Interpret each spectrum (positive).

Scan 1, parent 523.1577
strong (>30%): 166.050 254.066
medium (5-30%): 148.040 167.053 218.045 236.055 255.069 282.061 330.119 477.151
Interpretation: No annotation. Elutes at 179 s.

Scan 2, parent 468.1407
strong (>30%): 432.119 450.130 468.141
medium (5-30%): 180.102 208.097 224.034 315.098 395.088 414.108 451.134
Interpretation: Mass differences fit H2O to 450.130, 2 H2O to 432.119, 3 H2O to 414.108. Formula candidates: C23H22N3O8+ (76% of fragment height). The first would be C23H21N3O8 as [M+H]+. If C23H22N3O8+: peaks explained: 450.130 C23H20N3O7+, 432.119 C23H18N3O6+, 414.108 C23H16N3O5+, 395.088 C20H15N2O7+, 315.098 C16H15N2O5+, 208.097 C11H14NO3+, 180.102 C10H14NO2+. Elutes at 179 s.

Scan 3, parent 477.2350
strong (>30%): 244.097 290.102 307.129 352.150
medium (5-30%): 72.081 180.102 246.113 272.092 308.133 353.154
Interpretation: Small ions: 72.081 C4H10N+. Formula candidates: C23H33N4O7+ (89% of fragment height). Elutes at 184 s.

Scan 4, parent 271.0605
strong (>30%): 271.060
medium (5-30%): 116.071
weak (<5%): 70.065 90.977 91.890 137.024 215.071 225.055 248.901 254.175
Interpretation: Mass differences fit CH2O2 to 225.055. Small ions: 116.071 C5H10NO2+, 70.065 C4H8N+. Often a marker: 70.065 (proline immonium); isomers are possible. Elutes at 185 s.

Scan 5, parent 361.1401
strong (>30%): 180.066 [C9H10NO3+] 273.124 [C15H17N2O3+ (loss of C3H4O3)]
medium (5-30%): 90.977 137.097 [C9H13O+] 162.055 [C9H8NO2+] 255.113 [C15H15N2O2+] 283.108 [C16H15N2O3+ (loss of C2H6O3)] 291.196 301.119 [C16H17N2O4+ (loss of C2H4O2)] 309.207
Interpretation: C18H21N2O6+; most likely C18H20N2O6 as [M+H]+. No structure assigned. A better scan would help confirm this. Elutes at 186 s.
Structure candidates for C18H20N2O6 [M+H]+, most likely first: CC1=C(CCC(=O)O)C(=Cc2[nH]c(C=O)c(C)c2CCC(=O)O)NC1=O (in silico) (7%); Cc1c(-c2[nH]c(C=O)c(CCC(=O)O)c2C)[nH]c(C=O)c1CCC(=O)O (in silico) (3%); Cc1c(C=O)[nH]c(-c2[nH]c(C=O)c(C)c2CCC(=O)O)c1CCC(=O)O (in silico) (3%); other (87%)

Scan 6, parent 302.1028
strong (>30%): 107.049 [C7H7O+] 136.040 [C7H6NO2+] 180.102
medium (5-30%): 108.053 124.076 [C7H10NO+] 154.050 [C7H8NO3+] 284.092 [C16H14NO4+ (loss of H2O)] 302.102 [C16H16NO5+ precursor]
weak (<5%): 178.050 181.106
Interpretation: C16H16NO5+; most likely C16H15NO5 as [M+H]+. No structure assigned. Class: Benzene and substituted derivatives. Elutes at 190 s.

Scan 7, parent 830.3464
strong (>30%): 180.102 [C10H14NO2+] 303.171 [C17H23N2O3+]
medium (5-30%): 124.076 [C7H10NO+] 181.106 304.174 403.096
weak (<5%): 138.092 [C8H12NO+]
Interpretation: C40H56N5O10S2+; most likely C20H26N2O5S as [2M+NH4]+. No structure assigned. Another ion of the same compound would help confirm this. Elutes at 199 s.

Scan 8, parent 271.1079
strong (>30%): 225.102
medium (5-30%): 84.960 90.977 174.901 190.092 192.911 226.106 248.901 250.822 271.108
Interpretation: Mass differences fit CH2O2 to 225.102. Formula candidates: C15H15N2O3+ (21% of fragment height). Elutes at 201 s.

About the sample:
Sample origin: Homo sapiens
Acquired on: Q Exactive
Preparation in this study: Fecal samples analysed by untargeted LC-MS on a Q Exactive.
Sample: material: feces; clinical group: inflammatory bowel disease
Dataset: IBD Stool Samples Metabolomics
Keywords: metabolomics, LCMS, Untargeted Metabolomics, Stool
